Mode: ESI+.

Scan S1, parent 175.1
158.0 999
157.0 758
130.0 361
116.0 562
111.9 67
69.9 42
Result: Best ion formula, uncertain: C6H15N4O2+.

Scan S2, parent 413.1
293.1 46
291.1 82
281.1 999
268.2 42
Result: Best ion formula, uncertain: C15H21N6O8+. This scan alone may not settle the call.

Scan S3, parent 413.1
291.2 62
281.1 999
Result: [M+H]+ of C15H20N6O8; best candidate, uncertain: N6-Threonylcarbamoyladenosine, CC(O)C(NC(=O)Nc1ncnc2c1ncn2C1OC(CO)C(O)C1O)C(=O)O. (p = 0.66).
Possible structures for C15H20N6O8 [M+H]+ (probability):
  0.66 N6-Threonylcarbamoyladenosine, CC(O)C(NC(=O)Nc1ncnc2c1ncn2C1OC(CO)C(O)C1O)C(=O)O
  0.34 other

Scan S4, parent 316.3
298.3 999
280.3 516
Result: Best ion formula, uncertain: C18H38NO3+.

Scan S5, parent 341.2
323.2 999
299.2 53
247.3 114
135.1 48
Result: Best ion formula, uncertain: C23H33O2+.

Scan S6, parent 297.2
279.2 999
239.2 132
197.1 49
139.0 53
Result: Best ion formula, uncertain: C18H33O3+. (p = 0.89).

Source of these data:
Instrument: LTQ-FT
